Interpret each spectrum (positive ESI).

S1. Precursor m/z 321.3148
**Minor, ≤ 15 %** 84.9938 98.9623 111.1169 [C8H15+] 121.1011 [C9H13+] 123.0952 137.1319 [C10H17+] 149.1324 [C11H17+] 163.1481 [C12H19+] 252.8761
**Moderate, 15–50 %** 81.0701 [C6H9+] 83.0856 [C6H11+] 95.0857 [C7H11+] 97.1014 [C7H13+] 109.1011 [C8H13+] 135.1166 [C10H15+] 303.3044 [C22H39+ (loss of H2O)]
**Major, > 50 %** 184.8888 321.3149 [C22H41O+ (precursor)]
Result: Composition C22H41O+; not identified further. May be an in-source fragment. Confidence 1.00. Eluted at 9.1 min.

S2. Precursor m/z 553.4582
**Minor, ≤ 15 %** 132.1017 [C6H14NO2+] 391.3685 [C25H47N2O+] 404.3507 [C26H46NO2+] 535.4454 [C32H59N2O4+ (loss of H2O)] 553.4589 [C32H61N2O5+ (precursor)]
**Moderate, 15–50 %** 86.0965 [C5H12N+] 437.3731 [C26H49N2O3+] 508.5455
**Major, > 50 %** 324.2897 [C20H38NO2+]
Result: Ion formula probably C32H61N2O5+. Confidence 0.82. Eluted at 8.2 min.

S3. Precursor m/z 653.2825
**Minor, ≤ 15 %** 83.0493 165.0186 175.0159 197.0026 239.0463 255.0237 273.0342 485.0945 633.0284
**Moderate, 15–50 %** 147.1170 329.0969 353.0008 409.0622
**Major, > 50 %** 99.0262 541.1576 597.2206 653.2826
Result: Precursor loses C4H8 to 597.2206. Fragments with one fitting formula: 147.1170 C11H15+. Eluted at 8.4 min.

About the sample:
Organism or sample type: Tunicata
Acquired on: Q Exactive
Preparation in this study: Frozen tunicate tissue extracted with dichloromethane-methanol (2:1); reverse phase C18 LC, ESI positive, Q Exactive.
Sample metadata: extract: dichloromethane-methanol (2:1); method: C18 reverse phase, ESI positive, Q Exactive; material: tunicate tissue
Study: IIN OSU South African Tunicate samples curated
